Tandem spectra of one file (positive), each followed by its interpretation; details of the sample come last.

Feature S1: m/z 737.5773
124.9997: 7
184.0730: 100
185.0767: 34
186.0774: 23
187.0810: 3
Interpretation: Formula candidates: C39H82N2O8P+, score 0.15. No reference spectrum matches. It comes off at 53.4 min.

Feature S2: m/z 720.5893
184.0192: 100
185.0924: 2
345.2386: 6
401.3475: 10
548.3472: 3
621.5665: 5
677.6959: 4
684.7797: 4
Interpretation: Best ion formula, uncertain: C40H83NO7P+. This scan alone may not settle the call. Much of the strong signal is not assigned to this ion. It comes off at 59.9 min.

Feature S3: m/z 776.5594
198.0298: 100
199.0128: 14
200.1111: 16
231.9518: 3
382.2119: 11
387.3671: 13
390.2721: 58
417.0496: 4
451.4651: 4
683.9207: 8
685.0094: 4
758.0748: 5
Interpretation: Best ion formula, uncertain: C45H79NO7P+. Class: Glycerophospholipids. It comes off at 54.2 min.

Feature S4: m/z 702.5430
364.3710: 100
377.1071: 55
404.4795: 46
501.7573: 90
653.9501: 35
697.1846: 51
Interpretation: Tentatively the lipid PE 34:0 (C39H78NO8P, [M+H-H2O]+). It comes off at 60.5 min.

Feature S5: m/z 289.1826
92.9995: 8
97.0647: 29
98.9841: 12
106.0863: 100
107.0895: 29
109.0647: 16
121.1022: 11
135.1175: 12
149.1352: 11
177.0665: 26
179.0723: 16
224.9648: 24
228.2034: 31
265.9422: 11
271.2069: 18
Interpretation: No formula scored well. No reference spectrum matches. It comes off at 47.8 min.

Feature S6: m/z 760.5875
184.0388: 100 <C11H6NO2+>
254.0270: 3
342.2550: 3
476.1903: 4
504.5293: 6
521.5110: 2
636.6071: 2
648.3800: 3
724.5603: 8 <C42H79NO6P+ loss of 2 H2O>
742.7147: 11
751.3088: 2
Interpretation: Best ion formula, uncertain: C42H83NO8P+. Class: Glycerophospholipids. It comes off at 49.8 min.

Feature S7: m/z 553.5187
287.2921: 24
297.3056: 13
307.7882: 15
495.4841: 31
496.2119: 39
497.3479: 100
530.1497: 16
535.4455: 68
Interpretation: Best ion formula, uncertain: C35H69O4+. This scan alone may not settle the call. It comes off at 60.1 min.

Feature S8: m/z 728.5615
95.0857: 7 <C7H11+>
97.1013: 3
109.1013: 5 <C8H13+>
121.1012: 4
123.1169: 3
135.1167: 4
161.1323: 2
263.2367: 3
266.2842: 3
273.2577: 3
292.2996: 3
294.3156: 7 <C20H40N+>
337.2738: 100 <C21H37O3+>
339.2892: 38 <C21H39O3+>
364.2612: 6 <C18H39NO4P+>
365.3051: 26 <C23H41O3+>
390.2770: 6
392.2924: 18 <C20H43NO4P+>
Interpretation: C41H79NO7P+; most likely C41H78NO7P as [M+H]+. No structure assigned. This scan alone may not settle the call. It comes off at 57.5 min.

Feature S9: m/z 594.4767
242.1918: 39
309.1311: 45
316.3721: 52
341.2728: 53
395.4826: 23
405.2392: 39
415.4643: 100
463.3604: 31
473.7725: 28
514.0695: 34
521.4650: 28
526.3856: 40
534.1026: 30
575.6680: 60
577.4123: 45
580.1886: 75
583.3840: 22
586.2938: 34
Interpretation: Best ion formula, uncertain: C32H67NO6P+. What was isolated is the M+2 isotope of that ion. It comes off at 39.9 min.

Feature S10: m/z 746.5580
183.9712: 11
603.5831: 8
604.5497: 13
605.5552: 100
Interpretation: Formula candidates: C41H82NO6P2+, score 0.17. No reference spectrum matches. It comes off at 55.4 min.

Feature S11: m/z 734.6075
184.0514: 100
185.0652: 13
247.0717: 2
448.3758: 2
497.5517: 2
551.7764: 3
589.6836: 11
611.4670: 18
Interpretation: Best ion formula, uncertain: C41H85NO7P+. It comes off at 58.2 min.

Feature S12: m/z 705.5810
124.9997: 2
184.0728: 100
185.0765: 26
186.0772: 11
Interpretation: Best ion formula, uncertain: C39H80N2O6P+. What was isolated is the M+2 isotope of that ion. It comes off at 48.9 min.

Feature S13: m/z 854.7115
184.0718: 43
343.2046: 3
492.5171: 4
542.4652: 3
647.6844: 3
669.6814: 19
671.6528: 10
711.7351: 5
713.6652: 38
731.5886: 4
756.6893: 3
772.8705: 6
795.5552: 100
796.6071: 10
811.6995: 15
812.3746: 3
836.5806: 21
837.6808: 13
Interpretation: Best ion formula, uncertain: C47H98N3NaO6P+. Another ion of the same compound would help confirm this. It comes off at 61.4 min.

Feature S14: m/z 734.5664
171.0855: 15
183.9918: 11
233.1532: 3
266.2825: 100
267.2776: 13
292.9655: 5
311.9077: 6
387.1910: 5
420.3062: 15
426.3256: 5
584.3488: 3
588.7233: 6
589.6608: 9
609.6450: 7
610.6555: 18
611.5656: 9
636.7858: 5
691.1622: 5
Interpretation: Best ion formula, uncertain: C40H81NO8P+. It comes off at 56.3 min.

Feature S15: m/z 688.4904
184.0453: 32
265.2225: 2
349.3633: 4
405.4852: 4
547.5106: 100 <C36H67O3+ loss of CH4NO5P>
669.8850: 2
670.6598: 3
Interpretation: Best ion formula, uncertain: C37H71NO8P+. It comes off at 47.3 min.

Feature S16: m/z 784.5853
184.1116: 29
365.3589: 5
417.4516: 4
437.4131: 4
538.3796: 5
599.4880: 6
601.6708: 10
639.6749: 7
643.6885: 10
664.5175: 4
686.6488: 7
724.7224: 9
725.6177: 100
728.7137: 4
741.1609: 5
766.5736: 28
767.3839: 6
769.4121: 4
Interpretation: Best ion formula, uncertain: C44H83NO8P+. It comes off at 38.9 min.

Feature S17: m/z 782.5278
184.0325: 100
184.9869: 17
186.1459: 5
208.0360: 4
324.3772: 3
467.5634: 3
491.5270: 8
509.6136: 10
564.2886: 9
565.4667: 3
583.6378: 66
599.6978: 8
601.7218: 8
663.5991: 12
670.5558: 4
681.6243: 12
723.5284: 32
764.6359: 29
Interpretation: Best ion formula, uncertain: C43H77NO9P+. This scan alone may not settle the call. It comes off at 45.8 min.

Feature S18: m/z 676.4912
184.0525: 100
222.9536: 6
371.2690: 14 <C21H40O3P+>
420.2520: 6 <C20H39NO6P+>
435.2820: 5
441.3397: 7
476.6740: 16
517.3208: 6
558.6209: 9
575.7106: 6
589.4462: 6
592.3602: 8
618.5316: 6
620.2694: 8
649.1502: 9
659.1353: 16
659.7615: 17
660.4956: 9
Interpretation: Best ion formula, uncertain: C36H71NO8P+. Class: Glycerophospholipids. It comes off at 39.4 min.

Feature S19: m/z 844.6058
97.1014: 2
109.1018: 3
146.9817: 51
184.0730: 100 <C5H15NO4P+>
185.0767: 7
186.0773: 8
307.3008: 7 <C21H39O+>
639.5704: 6 <C43H75O3+>
659.5979: 15 <C43H79O4+ loss of C3H8NO6P>
661.5513: 28 <C38H78O6P+ loss of C8H9NO4>
785.5451: 42
Interpretation: Best ion formula, uncertain: C46H87NO10P+. It comes off at 59.2 min.

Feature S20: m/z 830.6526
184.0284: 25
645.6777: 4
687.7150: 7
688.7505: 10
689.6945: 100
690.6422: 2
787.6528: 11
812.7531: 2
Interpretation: Best ion formula, uncertain: C47H91NO8P+. What was isolated is the M+2 isotope of that ion. It comes off at 63.0 min.

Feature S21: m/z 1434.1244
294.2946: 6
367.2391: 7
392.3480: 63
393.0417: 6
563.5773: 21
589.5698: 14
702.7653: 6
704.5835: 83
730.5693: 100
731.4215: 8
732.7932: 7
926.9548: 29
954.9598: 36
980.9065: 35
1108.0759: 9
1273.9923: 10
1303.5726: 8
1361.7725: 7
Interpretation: Best ion formula, uncertain: C78H160N2NaO14P2+. Another ion of the same compound would help confirm this. Much of the strong signal is not assigned to this ion. It comes off at 59.2 min.

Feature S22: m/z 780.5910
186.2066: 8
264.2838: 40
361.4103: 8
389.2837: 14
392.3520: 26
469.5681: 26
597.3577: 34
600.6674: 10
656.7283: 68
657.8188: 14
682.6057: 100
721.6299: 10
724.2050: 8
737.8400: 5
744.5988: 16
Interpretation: Best ion formula, uncertain: C45H83NO7P+. This scan alone may not settle the call. It comes off at 60.9 min.

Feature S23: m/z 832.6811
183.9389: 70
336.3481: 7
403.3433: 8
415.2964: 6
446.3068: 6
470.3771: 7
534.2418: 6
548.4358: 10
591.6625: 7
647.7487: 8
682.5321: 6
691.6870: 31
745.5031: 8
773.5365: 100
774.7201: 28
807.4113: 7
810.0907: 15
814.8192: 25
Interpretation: Composition C47H95NO8P+; not identified further. This scan alone may not settle the call. It comes off at 59.5 min.

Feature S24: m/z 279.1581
95.0861: 16 <C7H11+ loss of C9H12O4>
102.9757: 8
109.1015: 29 <C8H13+ loss of C8H10O4>
113.1033: 11
121.1007: 17 <C9H13+ loss of C7H10O4>
149.0232: 100 <C8H5O3+ loss of C8H18O>
149.1320: 9 <C11H17+ loss of C5H6O4>
179.1857: 8
196.8759: 9
201.0457: 17
219.0570: 16
235.0677: 9
261.2053: 8
261.2179: 9
Interpretation: C16H23O4+; most likely C16H22O4 as [M+H]+. No structure assigned. Class: Benzene and substituted derivatives. It comes off at 48.2 min.
Candidates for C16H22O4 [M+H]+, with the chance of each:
13% Dibutyl phthalate, CCCCOC(=O)c1ccccc1C(=O)OCCCC
87% not listed

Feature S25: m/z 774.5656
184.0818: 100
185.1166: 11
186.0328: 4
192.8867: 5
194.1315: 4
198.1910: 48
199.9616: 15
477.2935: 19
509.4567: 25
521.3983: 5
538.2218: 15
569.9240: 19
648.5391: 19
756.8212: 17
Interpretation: Best ion formula, uncertain: C42H81NO9P+. It comes off at 51.5 min.

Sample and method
Organism or sample type: Homo sapiens
Acquired on: LTQ Orbitrap Velos
Extract: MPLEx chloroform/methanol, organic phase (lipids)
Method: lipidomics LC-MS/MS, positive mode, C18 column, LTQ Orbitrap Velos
Strain: Calu-3
Material: cultured lung cells, lipid extract
Treatment: pandemic H1N1 influenza virus (Cal04)
Time: 12 h
Dataset: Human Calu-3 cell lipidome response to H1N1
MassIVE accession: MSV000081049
